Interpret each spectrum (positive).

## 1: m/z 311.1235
[122.0713, 202]
[123.0793, 163]
[136.0758, 379] (C8H10NO+)
[153.1022, 158] (C8H13N2O+)
[265.1185, 173] (C13H17N2O4+ loss of CH2O2)
[275.1024, 190] (C14H15N2O4+ loss of 2 H2O)
[293.1125, 540] (C14H17N2O5+ loss of H2O)
[293.1579, 532]
[294.0981, 275] (C14H16NO6+ loss of NH3)
[311.1232, 1000] (C14H19N2O6+ precursor)
ID: Likely formula C14H18N2O6 ([M+H]+, ion C14H19N2O6+). It comes off at 108 s.

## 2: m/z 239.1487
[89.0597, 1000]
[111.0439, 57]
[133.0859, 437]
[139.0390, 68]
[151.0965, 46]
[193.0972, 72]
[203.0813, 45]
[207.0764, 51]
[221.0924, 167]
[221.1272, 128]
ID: By mass alone: 133.0859 C6H13O3+, 89.0597 C4H9O2+. Ranked ion formulas (unconfirmed): C10H23O6+ 0.40. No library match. It comes off at 81 s.

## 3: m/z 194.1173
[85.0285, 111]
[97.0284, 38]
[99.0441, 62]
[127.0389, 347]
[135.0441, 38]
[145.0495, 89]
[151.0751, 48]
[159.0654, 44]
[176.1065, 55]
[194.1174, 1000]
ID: Precursor loses H2O to 176.1065, C3H9N to 135.0441. By mass alone: 99.0441 C5H7O2+, 97.0284 C5H5O2+, 85.0285 C4H5O2+. Formula: undetermined. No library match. It comes off at 65 s.

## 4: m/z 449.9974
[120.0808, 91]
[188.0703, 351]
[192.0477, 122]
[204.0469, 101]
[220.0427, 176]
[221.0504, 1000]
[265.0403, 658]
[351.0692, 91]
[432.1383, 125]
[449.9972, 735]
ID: By mass alone: 120.0808 C8H10N+. Formula: undetermined. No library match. It comes off at 86 s.

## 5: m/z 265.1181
[179.0814, 55] (C9H11N2O2+ loss of C4H6O2)
[202.0855, 24] (C12H12NO2+ loss of CH5NO2)
[203.1179, 25] (C12H15N2O+ loss of CH2O3)
[219.1128, 55] (C12H15N2O2+ loss of CH2O2)
[221.1279, 36] (C12H17N2O2+ loss of CO2)
[229.0970, 32] (C13H13N2O2+ loss of 2 H2O)
[247.1082, 234] (C13H15N2O3+ loss of H2O)
[247.1440, 90]
[248.0901, 51]
[265.1190, 1000] (C13H17N2O4+ precursor)
ID: Composition C13H17N2O4+; not identified further. A better scan would help confirm this. It comes off at 106 s.

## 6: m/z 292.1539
[139.0755, 19] (C8H11O2+)
[239.0564, 15]
[239.0913, 22]
[248.1283, 16] (C14H18NO3+ loss of C2H4O)
[257.1012, 22]
[274.1088, 52]
[274.1443, 28] (C16H20NO3+ loss of H2O)
[275.1079, 19]
[275.1404, 15]
[292.1551, 1000] (C16H22NO4+ precursor)
ID: Likely formula C16H21NO4 ([M+H]+, ion C16H22NO4+). It comes off at 100 s.

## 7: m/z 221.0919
[130.0651, 162] (C9H8N+ loss of C2H5NO3)
[132.0446, 56] (C8H6NO+ loss of C3H7NO2)
[157.0763, 89] (C10H9N2+ loss of CH2O2 + H2O)
[158.0600, 319] (C10H8NO+ loss of CH5NO2)
[175.0865, 1000] (C10H11N2O+ loss of CH2O2)
[177.1019, 85] (C10H13N2O+ loss of CO2)
[203.0814, 157] (C11H11N2O2+ loss of H2O)
[203.1178, 92]
[204.0659, 51] (C11H10NO3+ loss of NH3)
[221.0926, 627] (C11H13N2O3+ precursor)
ID: [M+H]+ of C11H12N2O3; best candidate, uncertain: Oxindolylalanine, NC(CC1C(=O)Nc2ccccc21)C(=O)O. It comes off at 100 s.
Ranked candidates for C11H12N2O3 [M+H]+: 0.62 Oxindolylalanine, NC(CC1C(=O)Nc2ccccc21)C(=O)O; 0.04 O=C(O)C1CC2c3ccccc3NOC2N1; 0.04 2-(3-amino-2-oxo-3,4-dihydro-1H-quinolin-4-yl)acetic acid, NC1C(=O)Nc2ccccc2C1CC(=O)O; 0.03 O=C(O)C1CC2(O)c3ccccc3NC2N1; 0.27 not listed

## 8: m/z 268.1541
[141.0545, 27] (C7H9O3+)
[194.1175, 25] (C11H16NO2+ loss of C3H6O2)
[204.1009, 24] (C12H14NO2+ loss of C2H8O2)
[208.1332, 24] (C12H18NO2+ loss of C2H4O2)
[223.1086, 23]
[250.0692, 24]
[250.1066, 81]
[250.1438, 30] (C14H20NO3+ loss of H2O)
[251.1050, 23]
[268.1544, 1000] (C14H22NO4+ precursor)
ID: Likely formula C14H21NO4 ([M+H]+, ion C14H22NO4+). It comes off at 102 s.

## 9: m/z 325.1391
[218.1177, 57] (C13H16NO2+)
[279.0975, 60] (C13H15N2O5+ loss of C2H6O)
[279.1342, 95] (C14H19N2O4+ loss of CH2O2)
[289.0807, 63]
[289.1180, 123] (C15H17N2O4+ loss of 2 H2O)
[290.1039, 67]
[307.0921, 194]
[307.1293, 354] (C15H19N2O5+ loss of H2O)
[308.1170, 180]
[325.1404, 1000] (C15H21N2O6+ precursor)
ID: Likely formula C15H20N2O6 ([M+H]+, ion C15H21N2O6+). It comes off at 93 s.

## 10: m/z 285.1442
[197.0919, 137] (C9H13N2O3+ loss of C4H8O2)
[224.1150, 47] (C11H16N2O3+•)
[225.1230, 58] (C11H17N2O3+ (piece *N=C1CC(O)(CO)CC(NC=CC)=C1OC))
[226.1306, 45] (C11H18N2O3+•)
[239.1025, 85] (C11H15N2O4+ loss of C2H6O)
[239.1392, 65] (C12H19N2O3+ loss of CH2O2)
[241.0811, 28] (C10H13N2O5+ loss of C3H8)
[252.1104, 77] (C12H16N2O4+•)
[270.1209, 136] (C12H18N2O5+•)
[285.1448, 1000] (C13H21N2O5+ precursor)
ID: [M+H]+ of C13H20N2O5, probably Palythene, CC=CNC1=C(OC)C(=NCC(=O)O)CC(O)(CO)C1. Class: Carboxylic acids and derivatives. It comes off at 58 s.
Ranked candidates for C13H20N2O5 [M+H]+: 0.76 Palythene, CC=CNC1=C(OC)C(=NCC(=O)O)CC(O)(CO)C1; 0.24 not listed

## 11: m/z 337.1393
[273.1225, 42] (C15H17N2O3+ loss of CH2O2 + H2O)
[275.1396, 45] (C15H19N2O3+ loss of CH2O3)
[291.1314, 55]
[301.1186, 79] (C16H17N2O4+ loss of 2 H2O)
[305.1135, 45] (C15H17N2O5+ loss of CH4O)
[319.0923, 61]
[319.1287, 354] (C16H19N2O5+ loss of H2O)
[319.1663, 87]
[320.1179, 81]
[337.1398, 1000] (C16H21N2O6+ precursor)
ID: Likely formula C16H20N2O6 ([M+H]+, ion C16H21N2O6+). It comes off at 114 s.

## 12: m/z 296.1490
[149.0965, 61] (C10H13O+)
[178.0862, 43] (C10H12NO2+)
[236.1278, 62] (C13H18NO3+ loss of C2H4O2)
[238.1075, 70] (C12H16NO4+ loss of C3H6O)
[250.1446, 71] (C14H20NO3+ loss of CH2O2)
[264.0865, 45]
[278.1029, 91]
[279.0993, 51]
[279.1339, 86]
[296.1497, 1000] (C15H22NO5+ precursor)
ID: Likely formula C15H21NO5 ([M+H]+, ion C15H22NO5+). It comes off at 100 s.

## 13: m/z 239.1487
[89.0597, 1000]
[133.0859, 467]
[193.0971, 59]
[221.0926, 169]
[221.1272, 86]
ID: Ranked ion formulas (unconfirmed): C10H23O6+ 0.58. The first would be C10H22O6 as [M+H]+. Assuming C10H23O6+: main product ions: 133.0859 C6H13O3+, 89.0597 C4H9O2+. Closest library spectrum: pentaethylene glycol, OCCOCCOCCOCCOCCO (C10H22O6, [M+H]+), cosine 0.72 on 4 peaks; too weak to name it. It comes off at 69 s.

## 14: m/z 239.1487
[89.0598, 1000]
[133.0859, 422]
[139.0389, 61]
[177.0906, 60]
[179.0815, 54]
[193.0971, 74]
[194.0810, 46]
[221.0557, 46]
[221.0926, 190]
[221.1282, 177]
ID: By mass alone: 133.0859 C6H13O3+, 89.0598 C4H9O2+. Ranked ion formulas (unconfirmed): C10H23O6+ 0.41. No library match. It comes off at 75 s.

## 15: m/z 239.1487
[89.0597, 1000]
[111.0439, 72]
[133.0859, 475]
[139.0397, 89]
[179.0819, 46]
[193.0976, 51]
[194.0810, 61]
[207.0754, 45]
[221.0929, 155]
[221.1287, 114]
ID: By mass alone: 133.0859 C6H13O3+, 89.0597 C4H9O2+. Ranked ion formulas (unconfirmed): C10H23O6+ 0.37. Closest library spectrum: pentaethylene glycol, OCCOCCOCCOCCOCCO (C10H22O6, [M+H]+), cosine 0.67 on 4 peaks; too weak to name it. It comes off at 87 s.

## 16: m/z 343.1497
[196.0581, 28]
[253.1186, 32] (C12H17N2O4+ loss of C3H6O3)
[255.0970, 58] (C11H15N2O5+ loss of C4H8O2)
[282.1222, 53]
[283.1286, 53] (C13H19N2O5+ loss of C2H4O2)
[297.1068, 101]
[297.1437, 95] (C14H21N2O5+ loss of CH2O2)
[310.1157, 55] (C14H18N2O6+•)
[328.1267, 60] (C14H20N2O7+•)
[343.1491, 1000] (C15H23N2O7+ precursor)
ID: Likely formula C15H22N2O7 ([M+H]+, ion C15H23N2O7+). It comes off at 58 s.

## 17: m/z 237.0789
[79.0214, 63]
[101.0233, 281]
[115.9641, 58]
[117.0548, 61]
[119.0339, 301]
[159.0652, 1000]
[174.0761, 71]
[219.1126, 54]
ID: Ranked ion formulas (unconfirmed): C9H17O5S+ 0.74. The first would be C9H16O5S as [M+H]+. Assuming C9H17O5S+: fragment formulas: 159.0652 C7H11O4+, 119.0339 C4H7O4+, 117.0548 C5H9O3+, 101.0233 C4H5O3+, 79.0214 C2H7OS+. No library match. It comes off at 49 s.

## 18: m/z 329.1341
[197.0916, 59] (C9H13N2O3+)
[239.1028, 34] (C11H15N2O4+ loss of C3H6O3)
[268.1053, 57] (C12H16N2O5+•)
[269.1133, 36] (C12H17N2O5+ loss of C2H4O2)
[271.0891, 48]
[283.0924, 73] (C12H15N2O6+ loss of C2H6O)
[283.1285, 133] (C13H19N2O5+ loss of CH2O2)
[296.1000, 45] (C13H16N2O6+•)
[314.1108, 54] (C13H18N2O7+•)
[329.1347, 1000] (C14H21N2O7+ precursor)
ID: [M+H]+ of C14H20N2O7; best candidate, uncertain: CC=C(NC1=C(OC)C(=NCC(=O)O)CC(O)(CO)C1)C(=O)O. Class: Carboxylic acids and derivatives. It comes off at 47 s.
Ranked candidates for C14H20N2O7 [M+H]+: 0.55 CC=C(NC1=C(OC)C(=NCC(=O)O)CC(O)(CO)C1)C(=O)O; 0.09 COC1=C(NCC(=O)O)CC(=CO)C=C1NC(C(=O)O)C(C)O; 0.36 not listed

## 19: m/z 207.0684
[79.0544, 1000] (C6H7+)
[81.0700, 143] (C6H9+)
[83.0493, 125] (C5H7O+)
[97.0648, 88] (C6H9O+)
[107.0492, 937] (C7H7O+)
[125.0597, 189] (C7H9O2+ loss of CH6O2S)
[189.0573, 76] (C8H13O3S+ loss of H2O)
ID: Likely formula C8H14O4S ([M+H]+, ion C8H15O4S+). It comes off at 84 s.
Ranked candidates for C8H14O4S [M+H]+: 0.06 C[S+]([O-])CCC(O)CC=CC(=O)O (in silico); 0.05 C[S+]([O-])CCC1CC(O)CC(=O)O1 (in silico); 0.89 not listed

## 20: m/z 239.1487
[89.0598, 1000] (C4H9O2+ (piece *CCOCCO))
[111.0439, 47] (C6H7O2+)
[126.0914, 49]
[129.0546, 47] (C6H9O3+)
[133.0859, 458] (C6H13O3+ (piece *CCOCCOCCO))
[139.0389, 79]
[221.0936, 63]
[221.1285, 56]
ID: [M+H]+ of C10H22O6, probably pentaethylene glycol, OCCOCCOCCOCCOCCO. It comes off at 104 s.
Ranked candidates for C10H22O6 [M+H]+: 0.82 pentaethylene glycol, OCCOCCOCCOCCOCCO; 0.18 not listed

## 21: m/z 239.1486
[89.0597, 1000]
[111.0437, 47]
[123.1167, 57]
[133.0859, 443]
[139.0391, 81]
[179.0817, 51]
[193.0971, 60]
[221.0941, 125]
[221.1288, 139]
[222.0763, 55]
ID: Ranked ion formulas (unconfirmed): C10H23O6+ 0.61. The first would be C10H22O6 as [M+H]+. Assuming C10H23O6+: fragment formulas: 133.0859 C6H13O3+, 123.1167 C9H15+, 111.0437 C6H7O2+, 89.0597 C4H9O2+. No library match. It comes off at 92 s.

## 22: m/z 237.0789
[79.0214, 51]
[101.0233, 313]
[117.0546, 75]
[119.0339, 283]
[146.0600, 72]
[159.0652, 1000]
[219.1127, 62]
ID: Ranked ion formulas (unconfirmed): C9H17O5S+ 0.84. The first would be C9H16O5S as [M+H]+. Assuming C9H17O5S+: peaks explained: 159.0652 C7H11O4+, 119.0339 C4H7O4+, 117.0546 C5H9O3+, 101.0233 C4H5O3+, 79.0214 C2H7OS+. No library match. It comes off at 60 s.

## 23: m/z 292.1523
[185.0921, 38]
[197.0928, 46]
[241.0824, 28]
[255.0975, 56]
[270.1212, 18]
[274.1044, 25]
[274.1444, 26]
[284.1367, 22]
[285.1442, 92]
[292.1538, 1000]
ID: Formula: undetermined. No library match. It comes off at 71 s.

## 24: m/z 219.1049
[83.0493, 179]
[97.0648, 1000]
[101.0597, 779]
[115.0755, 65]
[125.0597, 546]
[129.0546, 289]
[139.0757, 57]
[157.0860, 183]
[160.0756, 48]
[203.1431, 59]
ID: Ranked ion formulas (unconfirmed): C10H19O3S+ 0.70. Assuming C10H19O3S+: fragment formulas: 157.0860 C8H13O3+, 139.0757 C8H11O2+, 129.0546 C6H9O3+, 125.0597 C7H9O2+, 115.0755 C6H11O2+, 101.0597 C5H9O2+, 97.0648 C6H9O+, 83.0493 C5H7O+. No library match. It comes off at 82 s.

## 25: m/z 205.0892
[75.0443, 56] (C3H7O2+)
[79.0544, 85] (C6H7+)
[97.0284, 83] (C5H5O2+)
[97.0647, 72] (C6H9O+)
[109.0284, 135] (C6H5O2+ loss of C3H12OS)
[111.0441, 56] (C6H7O2+ loss of C3H10OS)
[125.0598, 82] (C7H9O2+ loss of C2H8OS)
[146.0602, 136]
[188.0704, 200]
[205.0888, 1000] (C9H17O3S+ precursor)
ID: Ion formula probably C9H17O3S+. The call may need more than this one scan. It comes off at 48 s.

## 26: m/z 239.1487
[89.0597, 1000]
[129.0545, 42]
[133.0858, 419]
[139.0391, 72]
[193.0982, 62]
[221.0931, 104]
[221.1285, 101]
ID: By mass alone: 133.0858 C6H13O3+, 89.0597 C4H9O2+. Ranked ion formulas (unconfirmed): C10H23O6+ 0.41. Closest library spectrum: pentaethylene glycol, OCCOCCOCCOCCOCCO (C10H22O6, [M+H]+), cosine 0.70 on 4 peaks; too weak to name it. It comes off at 98 s.

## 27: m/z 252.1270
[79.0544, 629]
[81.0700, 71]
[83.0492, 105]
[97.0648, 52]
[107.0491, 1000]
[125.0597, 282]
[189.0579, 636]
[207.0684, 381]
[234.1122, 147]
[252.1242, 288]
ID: Precursor loses C2H7N to 207.0684. By mass alone: 81.0700 C6H9+, 79.0544 C6H7+. Formula: undetermined. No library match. It comes off at 86 s.

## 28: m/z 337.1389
[277.1183, 43] (C14H17N2O4+ loss of C2H4O2)
[291.0974, 41] (C14H15N2O5+ loss of C2H6O)
[291.1339, 43] (C15H19N2O4+ loss of CH2O2)
[301.1169, 66]
[305.1133, 66] (C15H17N2O5+ loss of CH4O)
[319.0915, 84]
[319.1285, 299] (C16H19N2O5+ loss of H2O)
[319.1661, 90]
[320.1188, 64]
[337.1397, 1000] (C16H21N2O6+ precursor)
ID: Likely formula C16H20N2O6 ([M+H]+, ion C16H21N2O6+). It comes off at 107 s.

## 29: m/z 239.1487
[89.0598, 1000] (C4H9O2+ (piece *CCOCCO))
[117.9594, 57]
[119.0852, 55] (C9H11+)
[130.0497, 45]
[133.0858, 443] (C6H13O3+ (piece *CCOCCOCCO))
[159.0653, 87] (C7H11O4+ loss of C3H12O2)
[177.1120, 49] (C8H17O4+ (piece *CCOCCOCCOCCO))
[193.0975, 44]
[221.0911, 51]
[221.1286, 82]
ID: [M+H]+ of C10H22O6, probably pentaethylene glycol, OCCOCCOCCOCCOCCO. It comes off at 50 s.
Ranked candidates for C10H22O6 [M+H]+: 0.81 pentaethylene glycol, OCCOCCOCCOCCOCCO; 0.19 not listed

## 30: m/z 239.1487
[89.0598, 1000] (C4H9O2+ (piece *CCOCCO))
[133.0859, 423] (C6H13O3+ (piece *CCOCCOCCO))
[177.1126, 45] (C8H17O4+ (piece *CCOCCOCCOCCO))
[221.1282, 45]
ID: [M+H]+ of C10H22O6, probably pentaethylene glycol, OCCOCCOCCOCCOCCO. Class: Organooxygen compounds. It comes off at 111 s.
Ranked candidates for C10H22O6 [M+H]+: 0.84 pentaethylene glycol, OCCOCCOCCOCCOCCO; 0.16 not listed

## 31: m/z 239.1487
[89.0598, 1000] (C4H9O2+ (piece *CCOCCO))
[101.0233, 148] (C4H5O3+)
[119.0340, 148] (C4H7O4+)
[133.0859, 449] (C6H13O3+ (piece *CCOCCOCCO))
[159.0653, 483] (C7H11O4+ loss of C3H12O2)
[161.0698, 89]
[221.0924, 112]
[221.1271, 80]
ID: [M+H]+ of C10H22O6, probably pentaethylene glycol, OCCOCCOCCOCCOCCO. Class: Organooxygen compounds. It comes off at 62 s.
Ranked candidates for C10H22O6 [M+H]+: 0.81 pentaethylene glycol, OCCOCCOCCOCCOCCO; 0.19 not listed

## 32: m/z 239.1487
[89.0597, 1000] (C4H9O2+ (piece *CCOCCO))
[133.0859, 447] (C6H13O3+ (piece *CCOCCOCCO))
[150.0929, 70]
[159.0653, 43] (C7H11O4+ loss of C3H12O2)
[177.1127, 42] (C8H17O4+ (piece *CCOCCOCCOCCO))
[221.0924, 92]
[221.1271, 54]
ID: [M+H]+ of C10H22O6, probably pentaethylene glycol, OCCOCCOCCOCCOCCO. Class: Organooxygen compounds. It comes off at 57 s.
Ranked candidates for C10H22O6 [M+H]+: 0.82 pentaethylene glycol, OCCOCCOCCOCCOCCO; 0.18 not listed

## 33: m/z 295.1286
[127.0390, 418] (C6H7O3+)
[217.0710, 97]
[233.1279, 68] (C13H17N2O2+ loss of CH2O3)
[249.1239, 80] (C13H17N2O3+ loss of CH2O2)
[259.1078, 82] (C14H15N2O3+ loss of 2 H2O)
[277.0819, 56]
[277.1185, 338] (C14H17N2O4+ loss of H2O)
[277.1554, 52]
[278.1007, 81]
[295.1294, 1000] (C14H19N2O5+ precursor)
ID: Composition C14H19N2O5+; not identified further. A better scan would help confirm this. It comes off at 107 s.

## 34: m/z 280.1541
[149.0230, 21] (C8H5O3+)
[150.0264, 17]
[162.0906, 16] (C10H12NO+)
[234.1118, 17] (C13H16NO3+ loss of C2H6O)
[234.1501, 14]
[235.1077, 15]
[248.0907, 29]
[262.1083, 56]
[262.1447, 24]
[280.1544, 1000] (C15H22NO4+ precursor)
ID: Ion formula probably C15H22NO4+. It comes off at 77 s.

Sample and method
Source given for the study: Ocean Environmental Samples
MS platform: Q Exactive
Method: Q Exactive LC-MS
Project: 220420 PlumesBlooms EnvMetabOrbi
Repository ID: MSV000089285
